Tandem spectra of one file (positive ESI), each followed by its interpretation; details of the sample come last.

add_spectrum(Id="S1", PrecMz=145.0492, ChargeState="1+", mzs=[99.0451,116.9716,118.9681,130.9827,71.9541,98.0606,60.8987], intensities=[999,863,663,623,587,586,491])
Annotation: The ion is C6H9O4+. Much of the strong signal is not assigned to this ion. Elutes at 20.9 min. Energy setting: 30.

add_spectrum(Id="S2", PrecMz=117.1022, mzs=[72.0451,84.9604,70.0662,88.0762,84.0453,71.0498,102.9706,56.0506,99.0451], intensities=[999,992,801,540,283,128,96,80,65], assignment=["C3H6NO+ (loss of C2H7N)","","C4H8N+ (loss of CH5NO)","C4H10NO+ (loss of CH3N)","","C4H7O+ (loss of CH6N2)","","C3H6N+ (loss of C2H7NO)",""])
Annotation: Likely formula C5H12N2O ([M+H]+, ion C5H13N2O+). A better scan would help confirm this. The spectrum may be mixed. Elutes at 20.9 min. Energy setting: 30.
Possible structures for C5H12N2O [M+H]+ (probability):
  48% Tetramethylurea, CN(C)C(=O)N(C)C
  3% 3-amino-N,N-dimethylpropanamide, CN(C)C(=O)CCN
  49% something else

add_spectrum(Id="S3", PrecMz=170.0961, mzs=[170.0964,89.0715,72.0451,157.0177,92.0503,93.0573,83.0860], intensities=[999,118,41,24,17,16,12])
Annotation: The ion is C12H12N+. Elutes at 20.9 min. Energy setting: 30.

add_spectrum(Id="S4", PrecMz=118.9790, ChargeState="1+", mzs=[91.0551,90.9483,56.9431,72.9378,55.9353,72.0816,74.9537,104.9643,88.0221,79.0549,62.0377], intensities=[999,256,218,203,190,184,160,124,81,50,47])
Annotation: Likely inorganic or metal-containing ion. Elutes at 20.9 min. Energy setting: 30.

add_spectrum(Id="S5", PrecMz=88.0761, mzs=[88.0761,70.0661,72.9986,56.0505,68.0503,58.0659], intensities=[999,283,28,12,7,7], assignment=["C4H10NO+ precursor","C4H8N+ (loss of H2O)","","C3H6N+ (loss of CH4O)","",""])
Annotation: The ion is C4H10NO+. Elutes at 20.9 min. Energy setting: 30.
Possible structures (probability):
  28% Diethanolamine, OCCNCCO as [M+H-H2O]+
  5% 1,2-dimethylaziridin-2-ol, CN1CC1(C)O as [M+H]+
  4% 2-(1-Aziridinyl)ethanol, OCCN1CC1 as [M+H]+
  63% something else

add_spectrum(Id="S6", PrecMz=175.0896, ChargeState="1+", mzs=[88.0221,130.0325,175.0895,114.9569,161.0091,117.9799,115.9640,116.9728,160.0137,132.9670,86.0068,131.0363,113.9641], intensities=[999,905,125,81,72,65,36,33,33,30,23,21,20], assignment=["C3H6NS+ (loss of C4H9NO)","C5H8NOS+ (loss of C2H7N)","C7H15N2OS+ precursor","","","","","","","","","",""])
Annotation: Likely formula C7H14N2OS ([M+H]+, ion C7H15N2OS+). Elutes at 20.9 min. Energy setting: 30.
Possible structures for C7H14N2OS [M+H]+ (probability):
  36% N,N-dimethylmorpholine-4-carbothioamide, CN(C)C(=S)N1CCOCC1
  64% something else

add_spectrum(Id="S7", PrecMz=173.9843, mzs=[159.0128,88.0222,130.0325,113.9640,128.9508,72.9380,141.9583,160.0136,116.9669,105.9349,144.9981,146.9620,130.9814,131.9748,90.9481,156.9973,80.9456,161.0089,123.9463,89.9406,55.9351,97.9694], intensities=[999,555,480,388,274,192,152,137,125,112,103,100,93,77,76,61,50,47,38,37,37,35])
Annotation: Likely inorganic or metal-containing ion. Elutes at 20.9 min. Energy setting: 30.

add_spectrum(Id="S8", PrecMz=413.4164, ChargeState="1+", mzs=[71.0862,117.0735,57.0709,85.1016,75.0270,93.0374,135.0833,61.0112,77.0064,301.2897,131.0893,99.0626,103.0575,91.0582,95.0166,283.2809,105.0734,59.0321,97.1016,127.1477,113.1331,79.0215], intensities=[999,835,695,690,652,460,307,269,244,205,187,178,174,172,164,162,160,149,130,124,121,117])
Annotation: Low-mass fragments fit 113.1331 C8H17+, 97.1016 C7H13+, 85.1016 C6H13+, 71.0862 C5H11+. Elutes at 20.9 min. Energy setting: 30.

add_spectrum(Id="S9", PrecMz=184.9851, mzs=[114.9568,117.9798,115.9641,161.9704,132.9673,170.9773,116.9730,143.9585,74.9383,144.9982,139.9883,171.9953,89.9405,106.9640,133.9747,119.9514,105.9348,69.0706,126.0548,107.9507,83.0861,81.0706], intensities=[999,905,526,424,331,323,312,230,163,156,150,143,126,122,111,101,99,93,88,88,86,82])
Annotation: Likely inorganic or metal-containing ion. Elutes at 20.9 min. Energy setting: 30.

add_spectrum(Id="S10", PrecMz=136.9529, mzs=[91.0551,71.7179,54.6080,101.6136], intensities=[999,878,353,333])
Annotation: Probably not a sample metabolite as such: iron adduct ion, FeCH5O4+. A better scan would help confirm this. Elutes at 20.9 min. Energy setting: 30.

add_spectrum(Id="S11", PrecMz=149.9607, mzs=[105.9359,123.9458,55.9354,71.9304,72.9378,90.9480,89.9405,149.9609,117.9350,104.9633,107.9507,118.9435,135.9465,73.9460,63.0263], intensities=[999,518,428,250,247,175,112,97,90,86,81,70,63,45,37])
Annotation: Likely inorganic or metal-containing ion. Elutes at 21.0 min. Energy setting: 30.

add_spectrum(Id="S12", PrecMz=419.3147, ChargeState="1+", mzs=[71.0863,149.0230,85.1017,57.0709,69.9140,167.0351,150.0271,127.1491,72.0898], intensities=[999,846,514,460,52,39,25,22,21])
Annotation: Low-mass fragments fit 85.1017 C6H13+, 71.0863 C5H11+. Elutes at 21.0 min. Energy setting: 30.

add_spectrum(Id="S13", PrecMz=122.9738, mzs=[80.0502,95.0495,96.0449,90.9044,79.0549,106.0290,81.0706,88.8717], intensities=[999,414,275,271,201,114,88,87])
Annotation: No annotation. Elutes at 21.0 min. Energy setting: 30.

add_spectrum(Id="S14", PrecMz=159.1126, ChargeState="1+", mzs=[72.0451,114.0551,72.9377,144.9979,130.9826,116.9667,141.9581,131.9749,156.9973,90.9486,70.0294,97.9695,80.9461,56.9430,96.9728], intensities=[999,469,150,134,104,65,63,58,46,45,30,26,26,24,22], assignment=["C3H6NO+ (loss of C4H9NO)","C5H8NO2+ (loss of C2H7N)","","","","","","","","","","","","",""])
Annotation: [M+H]+ of C7H14N2O2; a weak lead is N,N-dimethylmorpholine-4-carboxamide, CN(C)C(=O)N1CCOCC1 or something close to it. Elutes at 21.0 min. Energy setting: 30.
Possible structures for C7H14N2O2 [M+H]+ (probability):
  48% N,N-dimethylmorpholine-4-carboxamide, CN(C)C(=O)N1CCOCC1
  52% something else

add_spectrum(Id="S15", PrecMz=123.0553, ChargeState="1+", mzs=[123.0556,80.0503,96.0449,95.0501,90.9044,81.0706,79.0549], intensities=[999,101,34,23,22,12,10], assignment=["C6H7N2O+ precursor","C5H6N+ (loss of HNCO)","C5H6NO+ (loss of HCN)","","","",""])
Annotation: [M+H]+ of C6H6N2O; best candidate, uncertain: Nicotinamide, NC(=O)c1cccnc1. Elutes at 21.0 min. Energy setting: 30.
Possible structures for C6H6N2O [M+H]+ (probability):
  56% Nicotinamide, NC(=O)c1cccnc1
  5% Isonicotinamide, NC(=O)c1ccncc1
  39% something else

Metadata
Organism or sample type: Homo sapiens
MS platform: Agilent 6545 QTOF
Strain: MDA-MB-231
Extract: 80% methanol
Genotype: control (empty vector)
Material: breast cancer cells
Run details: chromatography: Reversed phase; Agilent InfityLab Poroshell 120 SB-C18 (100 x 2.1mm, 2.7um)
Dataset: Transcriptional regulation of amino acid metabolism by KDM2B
